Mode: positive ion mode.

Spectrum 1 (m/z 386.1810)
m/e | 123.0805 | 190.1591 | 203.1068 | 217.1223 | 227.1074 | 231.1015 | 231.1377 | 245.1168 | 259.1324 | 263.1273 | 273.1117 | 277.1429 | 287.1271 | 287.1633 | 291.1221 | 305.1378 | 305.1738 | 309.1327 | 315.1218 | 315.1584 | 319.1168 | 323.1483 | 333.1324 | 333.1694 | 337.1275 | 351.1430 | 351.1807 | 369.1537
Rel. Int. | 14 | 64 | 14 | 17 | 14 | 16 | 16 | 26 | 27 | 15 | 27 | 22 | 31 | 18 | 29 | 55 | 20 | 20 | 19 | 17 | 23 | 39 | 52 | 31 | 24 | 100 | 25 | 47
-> Composition C18H28NO8+; not identified further. Confidence 1.00. RT = 5.5 min.
Peak formulas, by exact mass: 369.1537 C18H25O8+; 337.1275 C17H21O7+; 323.1483 C17H23O6+; 309.1327 C16H21O6+; 305.1378 C17H21O5+; 291.1221 C16H19O5+; 287.1271 C17H19O4+; 277.1429 C16H21O4+; 273.1117 C16H17O4+; 263.1273 C15H19O4+; 259.1324 C16H19O3+; 245.1168 C15H17O3+; 231.1377 C15H19O2+; 227.1074 C15H15O2+; 217.1223 C14H17O2+; 203.1068 C13H15O2+; 190.1591 C13H20N+; 123.0805 C8H11O+

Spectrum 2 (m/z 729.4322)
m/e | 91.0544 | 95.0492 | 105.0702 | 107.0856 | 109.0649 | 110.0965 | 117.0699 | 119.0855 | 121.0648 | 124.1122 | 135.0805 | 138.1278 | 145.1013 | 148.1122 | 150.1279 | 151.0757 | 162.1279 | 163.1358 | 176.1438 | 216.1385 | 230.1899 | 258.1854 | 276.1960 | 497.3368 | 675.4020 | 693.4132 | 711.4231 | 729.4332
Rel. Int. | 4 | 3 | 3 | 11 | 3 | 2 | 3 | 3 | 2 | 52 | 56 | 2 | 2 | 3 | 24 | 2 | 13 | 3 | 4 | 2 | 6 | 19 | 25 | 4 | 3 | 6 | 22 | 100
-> Ion formula probably C40H61N2O10+. Confidence 0.56. RT = 5.6 min.
Peak formulas, by exact mass: 729.4332 C40H61N2O10+ (precursor); 711.4231 C40H59N2O9+; 693.4132 C40H57N2O8+; 675.4020 C40H55N2O7+; 497.3368 C30H45N2O4+; 276.1960 C17H26NO2+; 258.1854 C17H24NO+; 230.1899 C16H24N+; 176.1438 C12H18N+; 162.1279 C11H16N+; 150.1279 C10H16N+; 148.1122 C10H14N+; 145.1013 C11H13+; 135.0805 C9H11O+; 124.1122 C8H14N+; 119.0855 C9H11+; 117.0699 C9H9+; 110.0965 C7H12N+; 109.0649 C7H9O+; 107.0856 C8H11+; 105.0702 C8H9+; 95.0492 C6H7O+; 91.0544 C7H7+

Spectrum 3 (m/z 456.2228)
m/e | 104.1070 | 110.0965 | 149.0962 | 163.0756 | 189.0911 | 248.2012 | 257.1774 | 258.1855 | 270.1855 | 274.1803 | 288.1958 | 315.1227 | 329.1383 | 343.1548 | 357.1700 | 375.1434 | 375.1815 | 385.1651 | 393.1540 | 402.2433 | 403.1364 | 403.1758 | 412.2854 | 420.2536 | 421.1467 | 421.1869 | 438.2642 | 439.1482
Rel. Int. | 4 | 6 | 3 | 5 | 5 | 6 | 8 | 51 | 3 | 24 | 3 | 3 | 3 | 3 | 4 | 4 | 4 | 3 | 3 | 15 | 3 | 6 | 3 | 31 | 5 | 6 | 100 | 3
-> Composition C22H34NO9+; not identified further. A better scan would help confirm this. Much of the strong signal is not assigned to this ion. RT = 5.6 min

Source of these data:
Source given for the study: Ocean Environmental Samples
Acquired on: Q Exactive
Method: Q Exactive LC-MS
Data set: 220420 PlumesBlooms EnvMetabOrbi
